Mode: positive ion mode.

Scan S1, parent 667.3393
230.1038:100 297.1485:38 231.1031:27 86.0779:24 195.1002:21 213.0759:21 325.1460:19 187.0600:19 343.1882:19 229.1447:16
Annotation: No confident match or formula. It comes off at 3.4 min.

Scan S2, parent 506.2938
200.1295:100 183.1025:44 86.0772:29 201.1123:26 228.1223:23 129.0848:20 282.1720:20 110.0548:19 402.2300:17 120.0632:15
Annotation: Unassigned. It comes off at 4.2 min.

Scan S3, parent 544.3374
184.0612:100 104.0900:39 363.2833:34 483.2504:27 544.3351:23[C28H51NO7P+ (precursor)] 439.2185:22 146.9651:16 485.2492:13 271.2270:13[C16H31O3+] 86.0761:12
Annotation: Best ion formula, uncertain: C28H51NO7P+. A better scan would help confirm this. It comes off at 6.6 min.

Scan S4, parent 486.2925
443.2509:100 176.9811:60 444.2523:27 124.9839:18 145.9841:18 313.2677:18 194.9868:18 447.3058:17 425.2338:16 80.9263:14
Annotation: Best ion formula, uncertain: C23H46NNaO6P+. A better scan would help confirm this. It comes off at 7.1 min.

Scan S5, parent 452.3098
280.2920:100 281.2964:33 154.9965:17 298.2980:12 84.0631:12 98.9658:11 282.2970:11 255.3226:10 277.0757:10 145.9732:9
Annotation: Best ion formula, uncertain: C22H47NO6P+. A better scan would help confirm this. Much of the strong signal is not assigned to this ion. It comes off at 7.1 min.

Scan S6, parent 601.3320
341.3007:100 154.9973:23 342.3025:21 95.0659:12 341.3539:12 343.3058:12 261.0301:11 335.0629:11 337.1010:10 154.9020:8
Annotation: The ion is C27H54O12P+. A better scan would help confirm this. It comes off at 7.3 min.

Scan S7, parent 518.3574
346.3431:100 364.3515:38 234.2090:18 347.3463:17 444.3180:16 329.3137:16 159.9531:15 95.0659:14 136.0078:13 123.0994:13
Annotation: Best ion formula, uncertain: C27H53NO6P+. A better scan would help confirm this. It comes off at 7.9 min.

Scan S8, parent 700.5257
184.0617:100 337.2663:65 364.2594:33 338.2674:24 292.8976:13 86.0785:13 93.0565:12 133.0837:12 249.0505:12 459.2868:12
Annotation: Best ion formula, uncertain: C39H75NO7P+. It comes off at 7.9 min.

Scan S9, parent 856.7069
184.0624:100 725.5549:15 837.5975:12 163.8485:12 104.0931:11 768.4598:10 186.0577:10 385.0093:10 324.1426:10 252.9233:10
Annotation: Best ion formula, uncertain: C50H97NO7P+. What was isolated is the M+2 isotope of that ion. It comes off at 8.1 min.

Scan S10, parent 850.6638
184.0607:100 666.5042:12 201.9913:11[C6H5NO5P+] 146.9645:11 345.0310:10 642.5798:10[C42H76NO3+] 850.6653:10[C50H93NO7P+ (precursor)] 808.0143:10 141.9609:9 486.1332:9
Annotation: Tentatively the lipid PC O-42:5 (C50H92NO7P, [M+H]+). A better scan would help confirm this. It comes off at 8.2 min.

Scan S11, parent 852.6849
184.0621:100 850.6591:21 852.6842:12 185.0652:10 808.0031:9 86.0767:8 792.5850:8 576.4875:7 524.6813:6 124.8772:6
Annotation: Best ion formula, uncertain: C50H95NO7P+. A better scan would help confirm this. It comes off at 8.8 min.

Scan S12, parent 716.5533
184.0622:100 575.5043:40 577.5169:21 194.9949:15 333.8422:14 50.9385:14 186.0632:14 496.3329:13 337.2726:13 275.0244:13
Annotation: Best ion formula, uncertain: C40H79NO7P+. A better scan would help confirm this. It comes off at 8.8 min.

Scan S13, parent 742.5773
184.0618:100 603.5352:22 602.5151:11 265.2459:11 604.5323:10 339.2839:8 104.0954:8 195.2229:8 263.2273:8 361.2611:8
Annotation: Best ion formula, uncertain: C42H81NO7P+. A better scan would help confirm this. It comes off at 9.1 min.

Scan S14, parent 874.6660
184.0634:100 815.5967:20[C49H84O7P+ (C3H9N lost)] 745.4582:13 601.5270:12 701.5215:10 754.5391:10 327.8834:10 113.1149:10 185.0605:10[C12H9O2+] 86.0788:9
Annotation: Best ion formula, uncertain: C52H93NO7P+. A better scan would help confirm this. It comes off at 9.1 min.

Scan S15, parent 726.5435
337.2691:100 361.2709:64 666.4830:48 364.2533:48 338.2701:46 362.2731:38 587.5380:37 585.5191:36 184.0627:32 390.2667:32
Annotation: Best ion formula, uncertain: C41H77NO7P+. It comes off at 9.4 min.

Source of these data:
Species: Homo sapiens
MS platform: maXis
Preparation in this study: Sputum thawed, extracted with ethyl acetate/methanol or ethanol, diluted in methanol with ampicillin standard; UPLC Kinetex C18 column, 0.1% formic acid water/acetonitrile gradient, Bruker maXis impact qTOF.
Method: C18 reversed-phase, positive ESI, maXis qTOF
Material: sputum
Project: Cross Sectional CF Sputum Samples
